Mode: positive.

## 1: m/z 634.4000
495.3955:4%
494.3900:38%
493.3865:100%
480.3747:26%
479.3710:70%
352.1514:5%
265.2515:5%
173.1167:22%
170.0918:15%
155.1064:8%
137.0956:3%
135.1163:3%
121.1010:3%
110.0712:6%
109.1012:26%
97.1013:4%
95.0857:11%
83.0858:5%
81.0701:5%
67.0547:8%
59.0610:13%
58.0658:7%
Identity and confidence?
Small ions: 110.0712 C5H8N3+, 109.1012 C8H13+, 95.0857 C7H11+, 67.0547 C5H7+, 59.0610 C2H7N2+, 58.0658 C3H8N+. Elutes at 1003 s.

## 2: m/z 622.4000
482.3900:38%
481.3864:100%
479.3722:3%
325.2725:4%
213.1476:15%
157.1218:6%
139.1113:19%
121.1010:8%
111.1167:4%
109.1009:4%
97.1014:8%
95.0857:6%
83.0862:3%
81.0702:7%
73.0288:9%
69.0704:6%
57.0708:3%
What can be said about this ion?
Small ions: 121.1010 C9H13+, 97.1014 C7H13+, 95.0857 C7H11+, 81.0702 C6H9+, 73.0288 C3H5O2+, 69.0704 C5H9+. Elutes at 1005 s.

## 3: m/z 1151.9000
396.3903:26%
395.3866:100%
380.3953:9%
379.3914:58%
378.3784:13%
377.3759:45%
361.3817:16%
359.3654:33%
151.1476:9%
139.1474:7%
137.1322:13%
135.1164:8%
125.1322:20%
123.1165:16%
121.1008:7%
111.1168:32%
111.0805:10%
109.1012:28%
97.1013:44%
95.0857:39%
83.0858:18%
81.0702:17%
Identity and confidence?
Small ions: 137.1322 C10H17+, 125.1322 C9H17+, 123.1165 C9H15+, 121.1008 C9H13+, 111.1168 C8H15+, 109.1012 C8H13+, 97.1013 C7H13+, 95.0857 C7H11+, 83.0858 C6H11+, 81.0702 C6H9+. Elutes at 1007 s.

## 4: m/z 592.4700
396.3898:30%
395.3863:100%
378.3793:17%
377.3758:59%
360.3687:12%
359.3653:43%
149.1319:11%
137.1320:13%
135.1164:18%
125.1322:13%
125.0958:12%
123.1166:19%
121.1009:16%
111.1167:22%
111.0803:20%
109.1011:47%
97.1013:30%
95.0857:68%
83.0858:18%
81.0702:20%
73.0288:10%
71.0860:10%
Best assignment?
Small ions: 125.1322 C9H17+, 123.1166 C9H15+, 121.1009 C9H13+, 111.1167 C8H15+, 109.1011 C8H13+, 97.1013 C7H13+, 95.0857 C7H11+, 83.0858 C6H11+, 81.0702 C6H9+, 73.0288 C3H5O2+, 71.0860 C5H11+. Elutes at 1000 s.

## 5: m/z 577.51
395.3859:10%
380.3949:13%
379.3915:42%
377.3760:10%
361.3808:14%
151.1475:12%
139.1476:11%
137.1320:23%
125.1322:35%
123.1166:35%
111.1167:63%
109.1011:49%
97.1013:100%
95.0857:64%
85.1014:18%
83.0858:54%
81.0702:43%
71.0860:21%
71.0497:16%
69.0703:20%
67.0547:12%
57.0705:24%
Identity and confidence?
Small ions: 125.1322 C9H17+, 123.1166 C9H15+, 111.1167 C8H15+, 109.1011 C8H13+, 97.1013 C7H13+, 95.0857 C7H11+, 85.1014 C6H13+, 83.0858 C6H11+, 81.0702 C6H9+, 71.0860 C5H11+, 71.0497 C4H7O+, 69.0703 C5H9+, 67.0547 C5H7+, 57.0705 C4H9+. Elutes at 1007 s.

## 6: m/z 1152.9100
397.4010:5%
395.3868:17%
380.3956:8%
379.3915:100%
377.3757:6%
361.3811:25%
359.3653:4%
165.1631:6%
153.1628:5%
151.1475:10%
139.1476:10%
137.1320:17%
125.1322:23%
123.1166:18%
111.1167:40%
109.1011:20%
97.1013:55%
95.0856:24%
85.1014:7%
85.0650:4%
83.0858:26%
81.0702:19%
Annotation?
Small ions: 125.1322 C9H17+, 123.1166 C9H15+, 111.1167 C8H15+, 109.1011 C8H13+, 97.1013 C7H13+, 95.0856 C7H11+, 85.1014 C6H13+, 83.0858 C6H11+, 81.0702 C6H9+. Elutes at 988 s.

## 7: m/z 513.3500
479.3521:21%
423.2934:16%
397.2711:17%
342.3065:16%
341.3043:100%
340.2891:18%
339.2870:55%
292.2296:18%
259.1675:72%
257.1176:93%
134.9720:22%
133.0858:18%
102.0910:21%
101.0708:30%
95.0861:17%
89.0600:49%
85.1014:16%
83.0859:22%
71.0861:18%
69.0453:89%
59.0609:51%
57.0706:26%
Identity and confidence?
Small ions: 101.0708 C4H9N2O+, 95.0861 C7H11+, 89.0600 C4H9O2+, 85.1014 C6H13+, 83.0859 C6H11+, 71.0861 C5H11+, 69.0453 C3H5N2+, 59.0609 C2H7N2+, 57.0706 C4H9+. Often a marker: 89.0600 (polyethylene glycol unit); isomers are possible. Elutes at 997 s.

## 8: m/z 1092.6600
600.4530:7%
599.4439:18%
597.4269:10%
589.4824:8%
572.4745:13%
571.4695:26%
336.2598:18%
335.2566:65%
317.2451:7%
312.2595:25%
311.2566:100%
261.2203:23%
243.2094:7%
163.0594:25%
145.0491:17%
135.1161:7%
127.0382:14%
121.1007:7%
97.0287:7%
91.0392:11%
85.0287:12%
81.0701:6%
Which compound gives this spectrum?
Small ions: 97.0287 C5H5O2+, 91.0392 C3H7O3+, 85.0287 C4H5O2+, 81.0701 C6H9+. Elutes at 1016 s.

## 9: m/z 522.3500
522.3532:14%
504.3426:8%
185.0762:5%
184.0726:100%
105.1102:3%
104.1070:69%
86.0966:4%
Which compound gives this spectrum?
Small ions: 104.1070 C5H14NO+. Often a marker: 104.1070 (choline); isomers are possible. Elutes at 994 s.

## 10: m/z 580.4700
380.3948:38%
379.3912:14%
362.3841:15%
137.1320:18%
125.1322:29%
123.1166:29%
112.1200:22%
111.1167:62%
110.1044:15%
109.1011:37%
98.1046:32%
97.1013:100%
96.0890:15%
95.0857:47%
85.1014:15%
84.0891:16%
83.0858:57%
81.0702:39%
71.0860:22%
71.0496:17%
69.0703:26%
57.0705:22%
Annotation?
Small ions: 125.1322 C9H17+, 123.1166 C9H15+, 111.1167 C8H15+, 109.1011 C8H13+, 97.1013 C7H13+, 95.0857 C7H11+, 85.1014 C6H13+, 83.0858 C6H11+, 81.0702 C6H9+, 71.0860 C5H11+, 71.0496 C4H7O+, 69.0703 C5H9+, 57.0705 C4H9+. Elutes at 997 s.

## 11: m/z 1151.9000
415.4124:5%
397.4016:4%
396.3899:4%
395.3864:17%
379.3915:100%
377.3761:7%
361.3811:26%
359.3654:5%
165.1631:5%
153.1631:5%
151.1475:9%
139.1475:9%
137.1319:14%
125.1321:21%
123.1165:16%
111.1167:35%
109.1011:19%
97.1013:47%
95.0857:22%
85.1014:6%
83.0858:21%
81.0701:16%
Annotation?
Small ions: 125.1321 C9H17+, 123.1165 C9H15+, 111.1167 C8H15+, 109.1011 C8H13+, 97.1013 C7H13+, 95.0857 C7H11+, 85.1014 C6H13+, 83.0858 C6H11+, 81.0701 C6H9+. Elutes at 984 s.

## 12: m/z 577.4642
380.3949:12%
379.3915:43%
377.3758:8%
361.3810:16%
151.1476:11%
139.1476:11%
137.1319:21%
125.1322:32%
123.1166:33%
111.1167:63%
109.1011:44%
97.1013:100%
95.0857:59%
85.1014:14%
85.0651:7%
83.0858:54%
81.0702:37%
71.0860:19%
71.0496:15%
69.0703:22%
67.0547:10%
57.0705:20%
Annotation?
Small ions: 125.1322 C9H17+, 123.1166 C9H15+, 111.1167 C8H15+, 109.1011 C8H13+, 97.1013 C7H13+, 95.0857 C7H11+, 85.1014 C6H13+, 85.0651 C5H9O+, 83.0858 C6H11+, 81.0702 C6H9+, 71.0860 C5H11+, 71.0496 C4H7O+, 69.0703 C5H9+, 67.0547 C5H7+, 57.0705 C4H9+. Elutes at 1014 s.

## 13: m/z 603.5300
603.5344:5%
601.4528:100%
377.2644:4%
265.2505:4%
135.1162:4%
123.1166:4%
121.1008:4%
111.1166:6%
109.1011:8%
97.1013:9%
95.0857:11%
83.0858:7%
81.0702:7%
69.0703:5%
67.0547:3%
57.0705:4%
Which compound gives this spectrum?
Small ions: 111.1166 C8H15+, 109.1011 C8H13+, 97.1013 C7H13+, 95.0857 C7H11+, 83.0858 C6H11+, 81.0702 C6H9+, 69.0703 C5H9+. Elutes at 1013 s.

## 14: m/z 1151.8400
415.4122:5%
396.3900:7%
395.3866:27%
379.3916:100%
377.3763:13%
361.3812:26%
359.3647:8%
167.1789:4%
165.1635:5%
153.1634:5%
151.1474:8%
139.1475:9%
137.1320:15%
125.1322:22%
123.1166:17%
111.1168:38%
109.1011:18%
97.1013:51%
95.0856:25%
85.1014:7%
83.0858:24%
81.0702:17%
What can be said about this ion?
Small ions: 165.1635 C12H21+, 125.1322 C9H17+, 123.1166 C9H15+, 111.1168 C8H15+, 109.1011 C8H13+, 97.1013 C7H13+, 95.0856 C7H11+, 85.1014 C6H13+, 83.0858 C6H11+, 81.0702 C6H9+. Elutes at 984 s.

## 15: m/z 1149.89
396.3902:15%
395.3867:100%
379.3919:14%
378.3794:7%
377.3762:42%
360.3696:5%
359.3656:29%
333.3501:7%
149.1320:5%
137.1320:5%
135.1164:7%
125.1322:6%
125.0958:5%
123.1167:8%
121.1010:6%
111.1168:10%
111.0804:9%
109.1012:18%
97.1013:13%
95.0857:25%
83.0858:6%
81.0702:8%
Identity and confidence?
Small ions: 125.1322 C9H17+, 123.1167 C9H15+, 121.1010 C9H13+, 111.1168 C8H15+, 109.1012 C8H13+, 97.1013 C7H13+, 95.0857 C7H11+, 83.0858 C6H11+, 81.0702 C6H9+. Elutes at 996 s.

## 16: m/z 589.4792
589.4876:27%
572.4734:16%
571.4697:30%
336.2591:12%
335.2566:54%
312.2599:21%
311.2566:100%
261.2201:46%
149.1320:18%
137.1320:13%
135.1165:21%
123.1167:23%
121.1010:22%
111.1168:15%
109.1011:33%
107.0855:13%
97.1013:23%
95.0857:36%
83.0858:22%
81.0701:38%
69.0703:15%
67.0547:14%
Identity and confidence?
Small ions: 135.1165 C10H15+, 123.1167 C9H15+, 121.1010 C9H13+, 111.1168 C8H15+, 109.1011 C8H13+, 107.0855 C8H11+, 97.1013 C7H13+, 95.0857 C7H11+, 83.0858 C6H11+, 81.0701 C6H9+, 69.0703 C5H9+, 67.0547 C5H7+. Elutes at 1002 s.

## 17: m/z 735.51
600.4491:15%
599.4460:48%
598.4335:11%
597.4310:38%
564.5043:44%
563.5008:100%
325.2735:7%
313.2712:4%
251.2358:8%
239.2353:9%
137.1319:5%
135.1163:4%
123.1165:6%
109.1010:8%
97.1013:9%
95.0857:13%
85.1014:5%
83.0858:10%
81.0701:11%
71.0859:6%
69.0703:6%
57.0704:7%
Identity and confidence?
Small ions: 123.1165 C9H15+, 109.1010 C8H13+, 97.1013 C7H13+, 95.0857 C7H11+, 85.1014 C6H13+, 83.0858 C6H11+, 81.0701 C6H9+, 71.0859 C5H11+, 69.0703 C5H9+, 57.0704 C4H9+. Elutes at 1004 s.

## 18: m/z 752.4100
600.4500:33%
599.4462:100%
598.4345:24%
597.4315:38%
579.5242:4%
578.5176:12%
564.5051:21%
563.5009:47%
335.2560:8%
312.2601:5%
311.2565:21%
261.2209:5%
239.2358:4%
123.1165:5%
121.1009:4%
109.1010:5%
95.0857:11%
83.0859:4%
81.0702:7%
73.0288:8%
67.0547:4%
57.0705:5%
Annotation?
Small ions: 109.1010 C8H13+, 95.0857 C7H11+, 81.0702 C6H9+, 73.0288 C3H5O2+. Elutes at 1000 s.

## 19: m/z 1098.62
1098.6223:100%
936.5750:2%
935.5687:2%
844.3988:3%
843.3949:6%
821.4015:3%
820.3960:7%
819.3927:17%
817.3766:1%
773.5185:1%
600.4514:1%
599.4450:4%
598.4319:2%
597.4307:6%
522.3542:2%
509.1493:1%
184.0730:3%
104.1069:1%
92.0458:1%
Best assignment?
Small ions: 104.1069 C5H14NO+. Elutes at 1001 s.

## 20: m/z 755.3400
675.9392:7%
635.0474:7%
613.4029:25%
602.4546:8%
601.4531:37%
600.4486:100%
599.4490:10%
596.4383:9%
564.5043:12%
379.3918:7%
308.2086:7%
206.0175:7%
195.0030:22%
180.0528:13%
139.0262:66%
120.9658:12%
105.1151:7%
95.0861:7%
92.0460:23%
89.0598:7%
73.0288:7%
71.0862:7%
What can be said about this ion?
Small ions: 95.0861 C7H11+, 89.0598 C4H9O2+, 73.0288 C3H5O2+, 71.0862 C5H11+. Elutes at 975 s.

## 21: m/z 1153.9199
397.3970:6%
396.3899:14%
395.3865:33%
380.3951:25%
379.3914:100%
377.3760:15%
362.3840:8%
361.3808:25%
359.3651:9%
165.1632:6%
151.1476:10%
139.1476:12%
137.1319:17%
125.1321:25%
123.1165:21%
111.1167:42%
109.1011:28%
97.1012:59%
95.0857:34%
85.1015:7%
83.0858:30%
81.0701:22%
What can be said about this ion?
Small ions: 125.1321 C9H17+, 123.1165 C9H15+, 111.1167 C8H15+, 109.1011 C8H13+, 97.1012 C7H13+, 95.0857 C7H11+, 85.1015 C6H13+, 83.0858 C6H11+, 81.0701 C6H9+. Elutes at 994 s.

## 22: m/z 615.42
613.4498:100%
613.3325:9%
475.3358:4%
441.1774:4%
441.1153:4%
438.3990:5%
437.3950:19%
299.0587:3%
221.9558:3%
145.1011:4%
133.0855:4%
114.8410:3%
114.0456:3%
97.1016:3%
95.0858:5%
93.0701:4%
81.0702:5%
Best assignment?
Small ions: 95.0858 C7H11+, 81.0702 C6H9+. Elutes at 977 s.

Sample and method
Organism: Nostoc punctiforme
Acquired on: Q Exactive
Preparation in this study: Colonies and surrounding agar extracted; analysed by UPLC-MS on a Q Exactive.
This injection: genotype: pks2 knockout; strain: ATCC 29133 (PCC 73102); extract: agar surrounding colonies
Study: Nostoc punctiforme ATCC 29133
Repository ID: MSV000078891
